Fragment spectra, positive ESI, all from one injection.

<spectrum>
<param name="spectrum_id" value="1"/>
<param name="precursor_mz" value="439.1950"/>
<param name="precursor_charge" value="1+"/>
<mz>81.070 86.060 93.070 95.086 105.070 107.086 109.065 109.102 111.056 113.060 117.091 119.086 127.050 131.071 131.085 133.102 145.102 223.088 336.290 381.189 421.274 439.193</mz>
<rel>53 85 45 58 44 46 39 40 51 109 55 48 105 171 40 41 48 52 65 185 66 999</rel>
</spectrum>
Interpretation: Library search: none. No formula scored well. Small ions: 145.102 C11H13+, 131.085 C10H11+, 131.071 C6H11O3+, 127.050 C5H7N2O2+, 119.086 C9H11+, 117.091 C6H13O2+, 113.060 C6H9O2+, 111.056 C5H7N2O+, 109.102 C8H13+, 109.065 C7H9O+, 107.086 C8H11+, 105.070 C8H9+, 95.086 C7H11+, 93.070 C7H9+, 86.060 C4H8NO+, 81.070 C6H9+. RT 6.9 min.

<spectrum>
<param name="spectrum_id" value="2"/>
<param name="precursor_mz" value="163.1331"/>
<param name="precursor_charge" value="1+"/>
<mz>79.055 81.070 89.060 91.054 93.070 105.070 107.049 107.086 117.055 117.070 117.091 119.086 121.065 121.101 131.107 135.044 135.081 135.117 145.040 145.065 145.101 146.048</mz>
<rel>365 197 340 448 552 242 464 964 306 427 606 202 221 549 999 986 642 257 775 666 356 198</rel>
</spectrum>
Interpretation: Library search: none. No formula scored well. Losses from the precursor: CH4O to 131.107, C2H6O to 117.091. Small ions: 131.107 C7H15O2+, 117.091 C6H13O2+, 89.060 C4H9O2+. Commonly read as 89.060 (polyethylene glycol unit), though other structures fit. RT 4.5 min.

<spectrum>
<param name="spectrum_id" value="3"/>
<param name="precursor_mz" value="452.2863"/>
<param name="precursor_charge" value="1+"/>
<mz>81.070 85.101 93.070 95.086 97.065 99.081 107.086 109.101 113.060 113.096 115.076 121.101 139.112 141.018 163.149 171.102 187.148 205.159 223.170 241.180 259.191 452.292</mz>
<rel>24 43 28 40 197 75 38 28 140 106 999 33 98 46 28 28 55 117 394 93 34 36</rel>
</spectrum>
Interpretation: Ion formula probably C21H42NO9+. RT 6.1 min.
Possible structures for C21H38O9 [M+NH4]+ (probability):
  COCC1OC(OC(CCCCCC(C)=O)CCCCCC(=O)O)C(O)C(O)C1O: 0.21
  something else: 0.79
Fragment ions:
  85.101: C6H13+
  95.086: C7H11+
  97.065: C6H9O+
  99.081: C6H11O+
  113.060: C6H9O2+
  113.096: C7H13O+
  115.076: C6H11O2+
  139.112: C9H15O+
  141.018: C6H5O4+
  187.148: C14H19+
  205.159: C14H21O+
  223.170: C14H23O2+
  241.180: C14H25O3+

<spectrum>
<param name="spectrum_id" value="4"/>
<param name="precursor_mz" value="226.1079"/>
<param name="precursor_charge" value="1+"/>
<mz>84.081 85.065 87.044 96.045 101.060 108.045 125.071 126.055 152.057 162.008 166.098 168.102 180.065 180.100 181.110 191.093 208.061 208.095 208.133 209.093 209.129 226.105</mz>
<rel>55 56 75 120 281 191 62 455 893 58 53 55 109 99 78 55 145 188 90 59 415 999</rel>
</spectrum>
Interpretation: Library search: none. No formula scored well. Losses from the precursor: C2H6O to 180.065. Small ions: 166.098 C8H12N3O+, 126.055 C6H8NO2+, 108.045 C6H6NO+, 101.060 C5H9O2+, 96.045 C5H6NO+, 87.044 C4H7O2+, 85.065 C5H9O+, 84.081 C5H10N+. RT 1.0 min.

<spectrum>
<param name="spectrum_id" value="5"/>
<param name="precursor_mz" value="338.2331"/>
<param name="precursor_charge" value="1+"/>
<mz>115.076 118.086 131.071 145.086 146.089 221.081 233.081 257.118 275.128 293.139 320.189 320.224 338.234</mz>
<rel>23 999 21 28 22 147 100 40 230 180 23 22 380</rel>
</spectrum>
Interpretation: Ion C19H32NO4+, likely [M+H]+ of C19H31NO4; structure open. Likely class: Prenol lipids. RT 6.8 min.
Possible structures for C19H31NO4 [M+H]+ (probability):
  C=C1CCCC2(C)CC3OC(=O)C(CN(CCO)CCO)C3CC12 (in silico): 0.08
  C=C1CCCC2(C)CC3OC(=O)C(CNC(C)(CO)CO)C3CC12: 0.08
  something else: 0.84
Fragment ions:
  118.086: C5H12NO2+
  338.234: precursor

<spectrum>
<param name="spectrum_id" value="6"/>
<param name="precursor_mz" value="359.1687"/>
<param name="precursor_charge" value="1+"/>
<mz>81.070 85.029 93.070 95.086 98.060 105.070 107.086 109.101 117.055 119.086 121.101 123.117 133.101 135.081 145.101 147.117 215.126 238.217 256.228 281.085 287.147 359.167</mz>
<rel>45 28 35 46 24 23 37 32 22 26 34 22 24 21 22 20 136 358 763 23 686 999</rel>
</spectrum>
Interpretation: Ion formula probably C15H28NaO8+. This scan alone may not settle the call. RT 6.0 min.

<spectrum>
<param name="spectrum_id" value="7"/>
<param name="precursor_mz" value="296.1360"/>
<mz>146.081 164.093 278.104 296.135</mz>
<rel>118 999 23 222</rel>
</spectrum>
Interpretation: Tentatively n6-ethyladenosine, CCNc1ncnc2c1ncn2C1OC(CO)C(O)C1O or a related isomer (C12H17N5O4, [M+H]+). RT 2.4 min.
Possible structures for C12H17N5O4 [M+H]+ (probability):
  N6,N6-Dimethyladenosine, CN(C)c1ncnc2c1ncn2C1OC(CO)C(O)C1O: 0.11
  n6-ethyladenosine, CCNc1ncnc2c1ncn2C1OC(CO)C(O)C1O: 0.07
  something else: 0.82
Fragment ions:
  146.081: C6H12NO3+
  164.093: C7H10N5+
  296.135: precursor

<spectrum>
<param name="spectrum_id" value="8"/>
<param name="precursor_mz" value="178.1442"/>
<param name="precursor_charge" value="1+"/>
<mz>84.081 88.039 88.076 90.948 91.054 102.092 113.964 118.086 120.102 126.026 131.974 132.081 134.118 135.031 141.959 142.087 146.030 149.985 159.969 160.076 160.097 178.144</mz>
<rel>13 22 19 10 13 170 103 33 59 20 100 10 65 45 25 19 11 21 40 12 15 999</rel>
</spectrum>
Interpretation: Ion formula probably C8H20NO3+. RT 0.9 min.

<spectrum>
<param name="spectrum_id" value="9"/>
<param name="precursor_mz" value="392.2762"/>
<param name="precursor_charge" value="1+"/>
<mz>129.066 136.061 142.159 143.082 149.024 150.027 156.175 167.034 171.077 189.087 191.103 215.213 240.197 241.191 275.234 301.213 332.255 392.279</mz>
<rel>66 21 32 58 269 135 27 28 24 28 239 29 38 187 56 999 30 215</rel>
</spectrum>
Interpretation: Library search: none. Tentative formulas, best first: C18H38N3O6+, score 0.42. Losses from the precursor: C3H9NO2 to 301.213. Small ions: 143.082 C6H11N2O2+, 129.066 C5H9N2O2+. RT 4.6 min.

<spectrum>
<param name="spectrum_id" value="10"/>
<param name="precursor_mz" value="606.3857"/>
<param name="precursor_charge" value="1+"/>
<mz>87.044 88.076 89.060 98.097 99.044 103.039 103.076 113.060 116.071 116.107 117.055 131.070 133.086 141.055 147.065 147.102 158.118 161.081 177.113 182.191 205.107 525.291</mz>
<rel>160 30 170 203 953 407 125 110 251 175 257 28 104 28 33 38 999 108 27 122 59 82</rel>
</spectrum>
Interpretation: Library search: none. Tentative formulas, best first: C30H56NO11+, score 0.64. If C30H56NO11+: assigned ions: 205.107 C9H17O5+, 182.191 C12H24N+, 161.081 C7H13O4+, 158.118 C8H16NO2+, 117.055 C5H9O3+, 113.060 C6H9O2+, 103.076 C5H11O2+, 103.039 C4H7O3+, 99.044 C5H7O2+, 89.060 C4H9O2+, 87.044 C4H7O2+. RT 4.8 min.

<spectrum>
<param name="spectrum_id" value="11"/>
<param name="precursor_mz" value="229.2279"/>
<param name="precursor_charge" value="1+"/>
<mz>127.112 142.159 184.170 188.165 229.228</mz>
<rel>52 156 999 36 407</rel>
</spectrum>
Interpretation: [M+H]+ of C13H28N2O, probably N-[3-(dimethylamino)propyl]octanamide, CCCCCCCC(=O)NCCCN(C)C. RT 5.8 min.
Possible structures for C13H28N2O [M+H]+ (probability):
  N-[3-(dimethylamino)propyl]octanamide, CCCCCCCC(=O)NCCCN(C)C: 0.76
  something else: 0.24
Fragment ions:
  127.112: C8H15O+
  142.159: C9H20N+ (C4H9NO lost)
  184.170: C11H22NO+ (C2H7N lost)
  229.228: precursor

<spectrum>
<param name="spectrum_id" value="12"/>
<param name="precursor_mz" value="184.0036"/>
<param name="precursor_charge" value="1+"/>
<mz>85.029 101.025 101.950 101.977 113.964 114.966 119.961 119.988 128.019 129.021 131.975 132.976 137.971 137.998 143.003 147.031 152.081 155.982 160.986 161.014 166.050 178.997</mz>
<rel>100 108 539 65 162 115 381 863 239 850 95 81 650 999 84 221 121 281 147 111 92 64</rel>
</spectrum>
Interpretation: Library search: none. No formula scored well. Losses from the precursor: CH2O2 to 137.998, CH2O2 + H2O to 119.988. RT 0.8 min.

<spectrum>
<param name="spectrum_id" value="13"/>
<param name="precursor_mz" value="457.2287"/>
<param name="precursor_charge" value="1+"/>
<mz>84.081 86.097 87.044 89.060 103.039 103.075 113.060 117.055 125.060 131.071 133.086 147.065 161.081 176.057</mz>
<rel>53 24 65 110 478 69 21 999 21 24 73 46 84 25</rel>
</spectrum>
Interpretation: Tentatively COC(=O)COCCOCCOCCOCCOCCOCCOCCOCC(=O)O or a related isomer (C19H36O12, [M+H]+). Likely class: Carboxylic acids and derivatives. RT 4.7 min.
Possible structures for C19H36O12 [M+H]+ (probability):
  COC(=O)COCCOCCOCCOCCOCCOCCOCCOCC(=O)O: 0.40
  something else: 0.60
Fragment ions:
  87.044: C4H7O2+
  89.060: C4H9O2+
  103.039: C4H7O3+
  103.075: C5H11O2+
  117.055: C5H9O3+
  147.065: C6H11O4+
  161.081: C7H13O4+

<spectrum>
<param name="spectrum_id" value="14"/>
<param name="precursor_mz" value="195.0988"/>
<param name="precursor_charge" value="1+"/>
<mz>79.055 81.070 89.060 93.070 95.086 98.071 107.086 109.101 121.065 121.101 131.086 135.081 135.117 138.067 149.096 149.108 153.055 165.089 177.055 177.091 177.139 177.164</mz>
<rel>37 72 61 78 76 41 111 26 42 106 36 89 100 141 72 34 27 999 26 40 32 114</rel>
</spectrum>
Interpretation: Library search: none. Tentative formulas, best first: C7H11N6O+, score 0.15. Losses from the precursor: CH2O to 165.089. Small ions: 138.067 C6H8N3O+, 95.086 C7H11+, 89.060 C4H9O2+, 81.070 C6H9+. RT 4.4 min.

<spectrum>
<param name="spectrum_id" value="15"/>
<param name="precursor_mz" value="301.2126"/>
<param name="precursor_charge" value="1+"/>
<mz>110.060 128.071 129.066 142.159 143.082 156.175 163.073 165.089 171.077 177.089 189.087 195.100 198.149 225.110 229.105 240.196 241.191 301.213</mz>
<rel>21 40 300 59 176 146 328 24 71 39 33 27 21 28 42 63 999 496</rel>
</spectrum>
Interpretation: Ion formula probably C15H29N2O4+. This ion alone may not settle the call. RT 5.1 min.
Fragment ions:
  129.066: C5H9N2O2+
  142.159: C9H20N+
  143.082: C6H11N2O2+
  156.175: C10H22N+
  171.077: C7H11N2O3+
  240.196: C14H26NO2+ (CH3NO2 lost)
  241.191: C13H25N2O2+ (C2H4O2 lost)
  301.213: precursor

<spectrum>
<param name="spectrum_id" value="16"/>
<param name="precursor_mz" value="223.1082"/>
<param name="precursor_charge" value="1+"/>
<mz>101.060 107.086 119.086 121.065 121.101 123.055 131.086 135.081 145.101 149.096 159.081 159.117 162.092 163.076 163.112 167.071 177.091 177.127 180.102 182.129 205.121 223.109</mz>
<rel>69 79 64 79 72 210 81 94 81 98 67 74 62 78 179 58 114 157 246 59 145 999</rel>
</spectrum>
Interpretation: Ion formula probably C11H15N2O3+. The call may need more than this one scan. RT 4.3 min.
Possible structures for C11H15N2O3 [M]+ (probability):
  5-(3-carbamoylpyridin-1-ium-1-yl)pentanoic acid, NC(=O)c1ccc[n+](CCCCC(=O)O)c1: 0.45
  something else: 0.55
Fragment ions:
  101.060: C5H9O2+
  107.086: C8H11+
  119.086: C9H11+
  121.065: C8H9O+
  121.101: C9H13+
  123.055: C6H7N2O+
  131.086: C10H11+ (CH4N2O3 lost)
  135.081: C9H11O+ (C2H4N2O2 lost)
  149.096: C10H13O+ (CH2N2O2 lost)
  162.092: C10H12NO+ (CH3NO2 lost)
  163.076: C10H11O2+ (CH4N2O lost)
  167.071: C9H11O3+ (C2H4N2 lost)
  180.102: C10H14NO2+ (HNCO lost)
  223.109: precursor

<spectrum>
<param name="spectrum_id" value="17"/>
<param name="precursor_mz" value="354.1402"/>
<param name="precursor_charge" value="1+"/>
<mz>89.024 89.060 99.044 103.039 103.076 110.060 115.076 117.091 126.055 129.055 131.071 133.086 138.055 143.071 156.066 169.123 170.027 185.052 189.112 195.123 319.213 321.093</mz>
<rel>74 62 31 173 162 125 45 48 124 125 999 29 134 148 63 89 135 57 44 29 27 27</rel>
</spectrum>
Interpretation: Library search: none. Tentative formulas, best first: C13H24NO10+, score 0.85. If C13H24NO10+: peaks explained: 189.112 C9H17O4+, 169.123 C10H17O2+, 156.066 C7H10NO3+, 143.071 C7H11O3+, 131.071 C6H11O3+, 129.055 C6H9O3+, 117.091 C6H13O2+, 115.076 C6H11O2+, 103.076 C5H11O2+, 103.039 C4H7O3+, 89.060 C4H9O2+, 89.024 C3H5O3+. RT 6.0 min.

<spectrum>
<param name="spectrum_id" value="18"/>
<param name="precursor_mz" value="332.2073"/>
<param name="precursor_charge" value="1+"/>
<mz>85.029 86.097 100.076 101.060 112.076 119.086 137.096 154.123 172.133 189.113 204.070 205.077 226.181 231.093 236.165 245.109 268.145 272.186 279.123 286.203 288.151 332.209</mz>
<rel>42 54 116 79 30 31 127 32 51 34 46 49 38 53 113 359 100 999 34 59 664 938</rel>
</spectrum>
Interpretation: Ion formula probably C16H30NO6+. RT 4.2 min.
Fragment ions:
  85.029: C4H5O2+
  86.097: C5H12N+
  100.076: C5H10NO+
  101.060: C5H9O2+
  137.096: C9H13O+
  172.133: C9H18NO2+
  236.165: C14H22NO2+ (C2H8O4 lost)
  272.186: C14H26NO4+ (C2H4O2 lost)
  286.203: C15H28NO4+ (CH2O2 lost)
  332.209: precursor

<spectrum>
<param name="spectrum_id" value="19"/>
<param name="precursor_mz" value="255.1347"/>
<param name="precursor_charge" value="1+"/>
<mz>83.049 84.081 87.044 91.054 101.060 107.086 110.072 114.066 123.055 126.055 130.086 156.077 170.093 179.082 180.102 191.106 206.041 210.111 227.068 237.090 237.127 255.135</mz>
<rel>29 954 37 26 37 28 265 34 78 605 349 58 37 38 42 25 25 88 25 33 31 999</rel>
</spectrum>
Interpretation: Ion C12H19N2O4+, likely [M+H]+ of C12H18N2O4; structure open. RT 0.9 min.
Possible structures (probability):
  Pyridosine, Cc1cc(=O)c(O)cn1CCCCC(N)C(=O)O as [M+H]+: 0.24
  NC(CCCC[n+]1cc(O)cc(CO)c1)C(=O)O as [M]+: 0.06
  Cc1c(O)c(=O)ccn1CCCCC(N)C(=O)O as [M+H]+: 0.05
  something else: 0.65
Fragment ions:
  84.081: C5H10N+
  123.055: C6H7N2O+
  126.055: C6H8NO2+
  130.086: C6H12NO2+
  179.082: C9H11N2O2+ (C3H8O2 lost)
  180.102: C10H14NO2+ (C2H5NO2 lost)
  255.135: precursor

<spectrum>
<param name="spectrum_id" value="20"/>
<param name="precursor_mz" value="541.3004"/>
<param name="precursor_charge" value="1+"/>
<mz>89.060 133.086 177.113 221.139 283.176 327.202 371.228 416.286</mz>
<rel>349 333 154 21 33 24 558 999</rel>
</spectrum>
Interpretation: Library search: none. No formula scored well. Small ions: 89.060 C4H9O2+. Commonly read as 89.060 (polyethylene glycol unit), though other structures fit. RT 3.2 min.

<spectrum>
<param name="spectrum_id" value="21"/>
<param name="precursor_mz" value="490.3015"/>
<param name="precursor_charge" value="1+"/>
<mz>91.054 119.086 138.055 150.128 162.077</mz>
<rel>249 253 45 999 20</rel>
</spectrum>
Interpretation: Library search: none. Tentative formulas, best first: C24H44NO9+, score 0.90. Top candidate: [M+NH4]+ of C24H40O9. If C24H44NO9+: main product ions: 150.128 C10H16N+, 119.086 C9H11+, 91.054 C7H7+. RT 3.4 min.

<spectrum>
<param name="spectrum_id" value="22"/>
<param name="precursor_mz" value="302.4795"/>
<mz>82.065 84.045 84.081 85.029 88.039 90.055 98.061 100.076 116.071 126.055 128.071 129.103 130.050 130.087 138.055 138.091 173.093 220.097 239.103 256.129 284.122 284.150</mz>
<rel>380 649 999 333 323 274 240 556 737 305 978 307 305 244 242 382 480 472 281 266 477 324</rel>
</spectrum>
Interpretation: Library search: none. No formula scored well. Small ions: 100.076 C5H10NO+, 90.055 C3H8NO2+, 88.039 C3H6NO2+, 85.029 C4H5O2+, 84.081 C5H10N+, 84.045 C4H6NO+, 82.065 C5H8N+. Commonly read as 84.081 (lysine or pipecolate immonium), 84.045 (glutamate or glutamine fragment), though other structures fit. RT 0.9 min.

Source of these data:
Source given for the study: environmental samples
MS platform: Q Exactive
Preparation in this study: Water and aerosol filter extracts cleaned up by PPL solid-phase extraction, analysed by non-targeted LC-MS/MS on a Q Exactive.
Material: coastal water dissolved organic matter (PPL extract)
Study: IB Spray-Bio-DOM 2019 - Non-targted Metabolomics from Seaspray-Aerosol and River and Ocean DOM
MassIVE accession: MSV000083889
